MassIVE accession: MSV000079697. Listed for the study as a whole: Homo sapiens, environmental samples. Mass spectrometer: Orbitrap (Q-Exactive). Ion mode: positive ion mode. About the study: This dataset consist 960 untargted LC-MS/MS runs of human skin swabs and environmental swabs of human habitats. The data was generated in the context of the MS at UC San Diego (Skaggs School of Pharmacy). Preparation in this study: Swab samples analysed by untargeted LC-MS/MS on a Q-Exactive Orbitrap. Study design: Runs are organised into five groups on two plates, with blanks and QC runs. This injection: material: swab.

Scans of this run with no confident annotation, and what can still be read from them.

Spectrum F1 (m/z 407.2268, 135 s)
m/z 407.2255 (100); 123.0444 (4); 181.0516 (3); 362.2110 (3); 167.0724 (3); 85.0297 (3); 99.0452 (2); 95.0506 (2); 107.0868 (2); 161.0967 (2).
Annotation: Ion formula probably C18H32N4NaO5+. This spectrum alone may not be enough to confirm it.
Fragment ions: 123.0444: C7H7O2+; 161.0967: C11H13O+; 167.0724: C12H9N+•; 407.2255: precursor

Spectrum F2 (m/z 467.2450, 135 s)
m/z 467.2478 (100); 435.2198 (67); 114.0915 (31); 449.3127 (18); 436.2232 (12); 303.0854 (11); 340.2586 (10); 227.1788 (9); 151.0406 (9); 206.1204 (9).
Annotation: Ion formula probably C19H40NaO11+. Another ion of the same compound would help confirm this.

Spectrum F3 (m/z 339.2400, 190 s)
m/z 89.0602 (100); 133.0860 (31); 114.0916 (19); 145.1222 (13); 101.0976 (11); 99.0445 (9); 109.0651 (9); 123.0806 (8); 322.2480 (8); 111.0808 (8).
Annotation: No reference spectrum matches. No formula scored well. Fragments with one fitting formula: 114.0916 C6H12NO+, 111.0808 C7H11O+, 109.0651 C7H9O+, 99.0445 C5H7O2+, 89.0602 C4H9O2+. Possible markers: 89.0602 (polyethylene glycol unit).

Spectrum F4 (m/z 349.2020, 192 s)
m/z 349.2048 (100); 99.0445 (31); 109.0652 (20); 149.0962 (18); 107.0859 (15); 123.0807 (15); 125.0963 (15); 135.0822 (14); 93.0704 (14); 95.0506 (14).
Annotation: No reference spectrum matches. No formula scored well. Fragments with one fitting formula: 123.0807 C8H11O+, 109.0652 C7H9O+, 107.0859 C8H11+, 99.0445 C5H7O2+, 93.0704 C7H9+.

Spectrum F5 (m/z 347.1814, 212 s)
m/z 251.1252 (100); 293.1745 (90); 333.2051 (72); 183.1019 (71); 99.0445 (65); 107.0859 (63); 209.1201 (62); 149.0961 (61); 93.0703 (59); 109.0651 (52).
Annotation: Ion formula probably C18H28NaO5+. Another ion of the same compound would help confirm this.
Fragment ions: 93.0703: C7H9+; 99.0445: C5H7O2+; 107.0859: C8H11+; 109.0651: C7H9O+; 149.0961: C10H13O+; 183.1019: C10H15O3+; 251.1252: C12H20NaO4+ (loss of C6H8O); 293.1745: C17H25O4+ (loss of CH3NaO)

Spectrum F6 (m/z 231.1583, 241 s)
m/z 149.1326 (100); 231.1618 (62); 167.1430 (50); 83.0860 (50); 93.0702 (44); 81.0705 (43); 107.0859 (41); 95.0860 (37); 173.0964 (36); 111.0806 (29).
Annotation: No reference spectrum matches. Formula candidates: C12H23O4+ (score 0.58, explains 81%). The first would be C12H22O4 as [M+H]+. Assuming C12H23O4+: fragment formulas: 167.1430 C11H19O+, 149.1326 C11H17+, 111.0806 C7H11O+, 107.0859 C8H11+, 95.0860 C7H11+, 93.0702 C7H9+, 83.0860 C6H11+, 81.0705 C6H9+. Precursor loses CH2O2 + H2O to 167.1430.

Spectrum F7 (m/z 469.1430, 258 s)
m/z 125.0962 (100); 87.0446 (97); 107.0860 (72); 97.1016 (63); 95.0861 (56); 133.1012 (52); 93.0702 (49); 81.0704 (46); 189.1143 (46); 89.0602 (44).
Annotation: Ion formula probably C23H26NaO9+.
Fragment ions: 81.0704: C6H9+; 87.0446: C4H7O2+; 89.0602: C4H9O2+; 93.0702: C7H9+; 95.0861: C7H11+; 97.1016: C7H13+; 107.0860: C8H11+; 125.0962: C8H13O+

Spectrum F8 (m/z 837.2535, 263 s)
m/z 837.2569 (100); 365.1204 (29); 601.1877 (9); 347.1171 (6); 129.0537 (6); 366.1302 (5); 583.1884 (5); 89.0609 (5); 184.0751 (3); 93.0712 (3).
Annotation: C40H46NaO18+; most likely C40H46O18 as [M+Na]+. No structure assigned. This scan alone may not settle the call.
Fragment ions: 347.1171: C11H23O12+; 365.1204: C16H22NaO8+; 837.2569: precursor
Structure candidates for C40H46O18 [M+Na]+, most likely first: O=C(OCCOCCO)c1ccccc1C(=O)OCCOCCOC(=O)c1ccccc1C(=O)OCCOCCOC(=O)c1ccccc1C(=O)OCCOCCO (in silico): 11%; COCC(O)COC(=O)c1ccccc1C(=O)OCCOCCOC(=O)c1ccccc1C(=O)OCCOCCOC(=O)c1ccccc1C(=O)OCC(O)COC (in silico): 3%; other: 86%

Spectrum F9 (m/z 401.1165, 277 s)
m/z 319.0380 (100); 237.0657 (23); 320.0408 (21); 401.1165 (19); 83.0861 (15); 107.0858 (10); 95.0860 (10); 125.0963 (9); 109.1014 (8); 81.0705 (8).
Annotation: Likely Nc1c(S(=O)(=O)O)cc(NC2CCCCC2)c2c1C(=O)c1ccccc1C2=O (C20H20N2O5S, [M+H]+).
Fragment ions: 81.0705: C6H9+; 83.0861: C6H11+; 95.0860: C7H11+; 107.0858: C8H11+; 109.1014: C8H13+; 125.0963: C8H13O+; 237.0657: C14H9N2O2+; 319.0380: C14H11N2O5S+ (loss of C6H10); 401.1165: precursor
Structure candidates for C20H20N2O5S [M+H]+, most likely first: Nc1c(S(=O)(=O)O)cc(NC2CCCCC2)c2c1C(=O)c1ccccc1C2=O: 72%; other: 28%

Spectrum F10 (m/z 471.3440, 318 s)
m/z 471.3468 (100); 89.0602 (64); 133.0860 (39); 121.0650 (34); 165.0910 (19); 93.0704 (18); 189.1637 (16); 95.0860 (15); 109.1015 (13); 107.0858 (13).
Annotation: Ion formula probably C30H47O4+.
Fragment ions: 93.0704: C7H9+; 95.0860: C7H11+; 107.0858: C8H11+; 109.1015: C8H13+; 121.0650: C8H9O+; 165.0910: C10H13O2+; 189.1637: C14H21+; 471.3468: precursor
Structure candidates for C30H46O4 [M+H]+, most likely first: enoxolone, CC1(C(=O)O)CCC2(C)CCC3(C)C(=CC(=O)C4C5(C)CCC(O)C(C)(C)C5CCC43C)C2C1: 10%; other: 90%

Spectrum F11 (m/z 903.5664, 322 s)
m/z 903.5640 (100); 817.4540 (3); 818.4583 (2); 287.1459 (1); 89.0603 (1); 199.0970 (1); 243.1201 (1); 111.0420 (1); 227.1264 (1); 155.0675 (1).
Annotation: Tentatively CCCCCCCCCc1ccc(OCCOCCOCCOCCOCCOCCOCCOCCOCCOCCOCCOCCOCCOCCOCCO)cc1 or a related isomer (C45H84O16, [M+Na]+). Another ion of the same compound would help confirm this.
Fragment ions: 89.0603: C4H9O2+; 111.0420: C4H8NaO2+; 155.0675: C6H12NaO3+; 199.0970: C10H15O4+; 227.1264: C10H20NaO4+; 243.1201: C10H20NaO5+; 287.1459: C12H24NaO6+; 817.4540: C39H70NaO16+ (loss of C6H14); 903.5640: precursor

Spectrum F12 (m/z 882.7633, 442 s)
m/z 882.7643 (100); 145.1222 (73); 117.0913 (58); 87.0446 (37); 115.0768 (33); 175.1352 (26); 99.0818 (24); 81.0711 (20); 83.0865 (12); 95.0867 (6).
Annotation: Ion formula probably C55H102NaO6+.
